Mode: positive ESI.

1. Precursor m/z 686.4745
[81.032, 5]
[81.068, 8]
[85.088, 7]
[87.045, 11] <C4H7O2+>
[107.086, 5] <C8H11+>
[118.065, 6] <C8H8N+>
[123.116, 10] <C9H15+>
[124.999, 7] <C2H6O4P+>
[184.075, 18]
[215.183, 5] <C16H23+>
[233.160, 8]
[259.166, 5]
[282.280, 5] <C18H36NO+>
[358.305, 5]
[399.041, 6]
[406.283, 6]
[421.284, 7]
[545.397, 5] <C30H58O6P+ (C7H11NO2 lost)>
[545.456, 100] <C35H61O4+ (C2H8NO4P lost)>
[546.457, 11]
[547.451, 6] <C31H64O5P+ (C6H5NO3 lost)>
[686.478, 26] <precursor>
Result: Tentative composition C37H69NO8P+. Likely class: Glycerophospholipids. (p = 0.82). RT 9.8 min.

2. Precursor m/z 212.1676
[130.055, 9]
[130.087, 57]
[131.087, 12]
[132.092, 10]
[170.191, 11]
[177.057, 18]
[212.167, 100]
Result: Likely formula C12H21NO2 ([M+H]+, ion C12H22NO2+). RT 13.7 min.

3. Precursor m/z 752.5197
[86.098, 10] <C5H12N+>
[146.982, 51]
[164.994, 25] <C4H6O5P+>
[184.076, 100]
[185.079, 10]
[361.279, 35]
[390.280, 9]
[441.232, 18]
[547.473, 21]
[552.511, 9]
[569.454, 27]
[570.457, 18]
[573.488, 32]
[586.503, 12]
[609.524, 13]
[693.450, 19] <C39H66O8P+ (C3H9N lost)>
[697.480, 21] <C39H70O8P+ (C3H5N lost)>
[749.503, 10]
[750.175, 12]
[750.482, 11]
[750.546, 41]
[752.520, 91] <precursor>
Result: Likely formula C42H76NO9P ([M+H-H2O]+, ion C42H75NO8P+). (p = 0.75). RT 12.3 min.

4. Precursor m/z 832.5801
[146.982, 6]
[184.075, 100]
[185.079, 6]
[208.000, 6] <C5H7NO6P+>
[645.493, 8] <C36H70O7P+ (C12H13NO lost)>
[646.485, 10] <C35H69NO7P+ (C13H14O lost)>
[649.519, 7]
[651.531, 5]
[769.483, 7]
[770.481, 7]
[828.557, 22]
[829.556, 27]
[830.542, 6]
[830.570, 5]
[832.585, 42] <precursor>
Result: Likely the lipid PC 40:7 (C48H82NO8P, [M+H]+). (p = 0.75). RT 14.6 min.

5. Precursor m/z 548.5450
[252.271, 7] <C17H34N+>
[264.270, 78] <C18H34N+>
[265.274, 17]
[282.281, 15] <C18H36NO+>
[283.285, 9]
[530.525, 8]
[545.379, 4]
[545.520, 5]
[548.541, 100] <precursor>
Result: Tentative composition C36H70NO2+. Another ion of the same compound would help confirm this. (p = 0.55). RT 13.1 min.

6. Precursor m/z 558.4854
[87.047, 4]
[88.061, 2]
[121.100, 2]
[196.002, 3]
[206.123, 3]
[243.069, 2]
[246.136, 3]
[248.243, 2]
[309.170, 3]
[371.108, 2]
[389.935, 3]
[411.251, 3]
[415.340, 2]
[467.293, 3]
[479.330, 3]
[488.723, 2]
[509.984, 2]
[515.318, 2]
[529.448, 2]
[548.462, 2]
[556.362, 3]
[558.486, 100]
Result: Ion formula C34H65NNaO3+; adduct and structure open. Another ion of the same compound would help confirm this. RT 11.2 min.

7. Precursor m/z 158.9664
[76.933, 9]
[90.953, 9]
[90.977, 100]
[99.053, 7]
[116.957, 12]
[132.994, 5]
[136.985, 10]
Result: Likely inorganic or metal-containing ion. A better scan would help confirm this. (p = 0.56). RT 12.7 min.

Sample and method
Acquired on: maXis
Sample: run type: pooled QC
Dataset: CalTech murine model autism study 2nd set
